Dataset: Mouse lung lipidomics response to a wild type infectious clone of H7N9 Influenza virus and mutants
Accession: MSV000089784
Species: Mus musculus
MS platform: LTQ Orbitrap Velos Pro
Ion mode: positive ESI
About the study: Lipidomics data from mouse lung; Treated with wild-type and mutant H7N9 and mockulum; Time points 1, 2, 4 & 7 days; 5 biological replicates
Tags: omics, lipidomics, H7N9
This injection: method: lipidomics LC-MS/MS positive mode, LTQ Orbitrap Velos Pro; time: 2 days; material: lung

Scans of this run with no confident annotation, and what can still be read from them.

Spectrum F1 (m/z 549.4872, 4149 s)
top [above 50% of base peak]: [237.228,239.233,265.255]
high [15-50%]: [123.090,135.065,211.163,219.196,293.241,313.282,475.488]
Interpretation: Composition C35H65O4+; not identified further. A better scan would help confirm this.

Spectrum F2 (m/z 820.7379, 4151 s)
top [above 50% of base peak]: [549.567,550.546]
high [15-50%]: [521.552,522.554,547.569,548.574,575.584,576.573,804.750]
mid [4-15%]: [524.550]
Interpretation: Tentative composition C51H98NO6+. A better scan would help confirm this.

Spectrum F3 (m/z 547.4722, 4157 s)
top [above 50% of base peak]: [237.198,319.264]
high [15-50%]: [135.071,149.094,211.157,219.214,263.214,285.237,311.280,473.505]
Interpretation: Composition C35H63O4+; not identified further. A better scan would help confirm this. Much of the strong signal is not assigned to this ion.

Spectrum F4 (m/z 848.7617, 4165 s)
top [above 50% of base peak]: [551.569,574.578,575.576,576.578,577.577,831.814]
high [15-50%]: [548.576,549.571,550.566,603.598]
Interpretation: Tentative composition C53H100NO6+. The selected precursor is its M+2 isotope peak.

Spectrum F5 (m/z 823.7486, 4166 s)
top [above 50% of base peak]: [95.086 [C7H11+],525.479,526.481,549.479,550.483 [C34H64NO4+],577.510 [C36H67NO4+•],578.514 [C36H68NO4+]]
high [15-50%]: [524.474,548.476,551.494]
Interpretation: Tentative composition C50H99N2O6+. Estimated probability 0.58.

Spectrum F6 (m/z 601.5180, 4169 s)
top [above 50% of base peak]: [95.086 [C7H11+],109.102 [C8H13+],121.102 [C9H13+],601.520 [C39H69O4+ precursor]]
high [15-50%]: [93.070 [C7H9+],97.102 [C7H13+],123.117 [C9H15+],135.117 [C10H15+],149.133 [C11H17+],263.238 [C18H31O+]]
Interpretation: C39H69O4+; most likely C39H70O5 as [M+H-H2O]+. No structure assigned. Estimated probability 0.85.

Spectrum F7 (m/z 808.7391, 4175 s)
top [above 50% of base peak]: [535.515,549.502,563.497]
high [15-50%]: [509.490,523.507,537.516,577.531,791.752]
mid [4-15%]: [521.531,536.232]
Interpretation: Composition C50H98NO6+; not identified further.

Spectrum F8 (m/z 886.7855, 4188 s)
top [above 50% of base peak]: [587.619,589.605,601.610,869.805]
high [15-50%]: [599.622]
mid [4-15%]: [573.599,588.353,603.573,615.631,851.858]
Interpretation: Tentative composition C56H104NO6+.

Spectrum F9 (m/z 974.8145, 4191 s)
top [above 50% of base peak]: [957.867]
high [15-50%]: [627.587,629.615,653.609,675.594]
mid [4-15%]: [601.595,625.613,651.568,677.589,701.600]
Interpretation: Tentative composition C63H108NO6+.

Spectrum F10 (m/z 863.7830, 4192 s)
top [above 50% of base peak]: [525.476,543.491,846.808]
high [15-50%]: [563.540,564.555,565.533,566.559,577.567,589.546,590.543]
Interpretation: Tentative composition C53H103N2O6+. This ion alone may not settle the call.

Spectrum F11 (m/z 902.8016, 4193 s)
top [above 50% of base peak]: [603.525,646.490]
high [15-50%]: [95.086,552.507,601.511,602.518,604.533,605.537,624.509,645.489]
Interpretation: Low-mass fragments fit 95.086 C7H11+.

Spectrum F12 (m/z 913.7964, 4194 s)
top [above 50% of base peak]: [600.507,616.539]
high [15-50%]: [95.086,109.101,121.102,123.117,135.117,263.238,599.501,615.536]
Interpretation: Low-mass fragments fit 135.117 C10H15+, 123.117 C9H15+, 121.102 C9H13+, 109.101 C8H13+, 95.086 C7H11+. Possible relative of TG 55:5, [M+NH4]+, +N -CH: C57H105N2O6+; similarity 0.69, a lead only.

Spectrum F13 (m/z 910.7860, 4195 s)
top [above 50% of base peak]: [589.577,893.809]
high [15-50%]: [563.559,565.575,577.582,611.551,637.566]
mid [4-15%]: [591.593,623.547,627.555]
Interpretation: Tentative composition C58H104NO6+.

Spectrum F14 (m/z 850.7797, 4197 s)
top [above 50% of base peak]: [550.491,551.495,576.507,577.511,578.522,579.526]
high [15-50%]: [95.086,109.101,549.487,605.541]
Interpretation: Tentative composition C53H102NO6+. The selected precursor is its M+2 isotope peak.

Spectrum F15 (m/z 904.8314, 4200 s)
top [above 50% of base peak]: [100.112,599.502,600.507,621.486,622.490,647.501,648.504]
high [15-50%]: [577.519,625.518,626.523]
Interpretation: Tentative composition C57H110NO6+. A better scan would help confirm this.

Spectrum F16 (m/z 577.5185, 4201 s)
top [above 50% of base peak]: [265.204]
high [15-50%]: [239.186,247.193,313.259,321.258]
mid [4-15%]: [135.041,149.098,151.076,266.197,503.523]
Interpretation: Composition C37H69O4+; not identified further. A better scan would help confirm this.

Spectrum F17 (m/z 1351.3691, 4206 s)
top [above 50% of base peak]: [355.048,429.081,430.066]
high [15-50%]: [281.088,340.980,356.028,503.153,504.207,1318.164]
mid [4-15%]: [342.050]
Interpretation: Likely siloxane background ion. A better scan would help confirm this. Estimated probability 0.93.

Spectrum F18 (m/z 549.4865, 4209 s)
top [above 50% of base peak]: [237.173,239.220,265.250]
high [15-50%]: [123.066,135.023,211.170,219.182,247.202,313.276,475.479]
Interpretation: Composition C35H65O4+; not identified further. A better scan would help confirm this.

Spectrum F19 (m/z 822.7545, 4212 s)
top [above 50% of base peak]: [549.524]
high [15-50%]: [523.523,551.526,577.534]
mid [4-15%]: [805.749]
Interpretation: Tentative composition C51H100NO6+. A better scan would help confirm this.

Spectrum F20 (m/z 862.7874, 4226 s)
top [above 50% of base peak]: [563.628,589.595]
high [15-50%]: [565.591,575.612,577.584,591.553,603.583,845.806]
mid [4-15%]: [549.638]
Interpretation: Tentative composition C54H104NO6+.

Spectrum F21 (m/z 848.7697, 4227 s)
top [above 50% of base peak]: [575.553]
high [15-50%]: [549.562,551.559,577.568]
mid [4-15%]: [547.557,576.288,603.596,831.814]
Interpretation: Composition C53H102NO6+; not identified further. A better scan would help confirm this.

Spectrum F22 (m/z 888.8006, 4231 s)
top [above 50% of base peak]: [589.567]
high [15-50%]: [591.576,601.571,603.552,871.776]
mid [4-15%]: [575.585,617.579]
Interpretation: Tentative composition C56H106NO6+.

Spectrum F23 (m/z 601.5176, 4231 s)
top [above 50% of base peak]: [95.086 [C7H11+],109.102 [C8H13+],601.520 [C39H69O4+ precursor]]
high [15-50%]: [97.102 [C7H13+],107.086 [C8H11+],121.102 [C9H13+],123.117 [C9H15+],135.117 [C10H15+],149.133 [C11H17+],263.238 [C18H31O+]]
Interpretation: C39H69O4+; most likely C39H70O5 as [M+H-H2O]+. No structure assigned. Estimated probability 0.85.

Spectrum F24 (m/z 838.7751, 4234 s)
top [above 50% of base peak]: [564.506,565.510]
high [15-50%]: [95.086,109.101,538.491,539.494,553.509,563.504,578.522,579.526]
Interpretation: Low-mass fragments fit 109.101 C8H13+, 95.086 C7H11+.

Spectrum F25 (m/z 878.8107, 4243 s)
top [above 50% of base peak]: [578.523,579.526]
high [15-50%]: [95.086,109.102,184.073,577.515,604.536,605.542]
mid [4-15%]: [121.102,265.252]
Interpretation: Low-mass fragments fit 121.102 C9H13+, 109.102 C8H13+, 95.086 C7H11+.

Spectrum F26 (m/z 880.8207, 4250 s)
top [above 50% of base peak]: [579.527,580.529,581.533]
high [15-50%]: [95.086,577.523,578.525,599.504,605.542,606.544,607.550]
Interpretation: Low-mass fragments fit 95.086 C7H11+.

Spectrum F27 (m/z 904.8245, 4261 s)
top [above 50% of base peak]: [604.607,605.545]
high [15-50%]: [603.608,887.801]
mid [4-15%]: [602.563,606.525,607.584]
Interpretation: Tentative composition C57H108NO6+. The selected precursor is its M+2 isotope peak.

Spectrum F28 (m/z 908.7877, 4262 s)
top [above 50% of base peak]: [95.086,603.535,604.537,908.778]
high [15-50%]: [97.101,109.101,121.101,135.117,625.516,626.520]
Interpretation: Low-mass fragments fit 135.117 C10H15+, 121.101 C9H13+, 109.101 C8H13+, 97.101 C7H13+, 95.086 C7H11+.

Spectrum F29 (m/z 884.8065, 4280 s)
top [above 50% of base peak]: [264.269 [C18H34N+]]
high [15-50%]: [95.086 [C7H11+]]
mid [4-15%]: [109.102 [C8H13+],240.823,264.204,299.829,554.206,600.514 [C39H68O4+•],688.319,711.062]
Interpretation: C57H106NO5+; most likely C57H105NO5 as [M+H]+. No structure assigned. Estimated probability 0.73.
Candidates for C57H105NO5 [M+H]+, with the chance of each: CCCCCCC=CCC=CCCCCCCCCCC(=O)OCCCCCCC=CCCCCCCCCCC(=O)NC(CO)C(O)C=CCCCCCCCCCCCCC, p=0.10; CCCCC=CCC=CCCCCCCCC(=O)OCCCCCCCCCCC=CCCCCCCCCCC(=O)NC(CO)C(O)C=CCCCCCCCCCCCCC, p=0.07; CCCCCCCCCC=CCCCCCCCC(=O)OCCCCCC=CCC=CCCCCCCCCCC(=O)NC(CO)C(O)C=CCCCCCCCCCCCCC, p=0.06; CCCCCC=CCC=CCCCCCCCCCC(=O)OCCCCCCCCCC=CCCCCCCCC(=O)NC(CO)C(O)C=CCCCCCCCCCCCCC, p=0.06; CCCCCCC=CCC=CCCCCCCCC(=O)OCCCCCCCCC=CCCCCCCCCCC(=O)NC(CO)C(O)C=CCCCCCCCCCCCCC, p=0.05; none of these, p=0.66

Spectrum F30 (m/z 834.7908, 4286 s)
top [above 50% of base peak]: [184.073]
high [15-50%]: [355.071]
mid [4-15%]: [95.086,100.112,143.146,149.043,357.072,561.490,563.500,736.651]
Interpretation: Low-mass fragments fit 100.112 C6H14N+, 95.086 C7H11+.
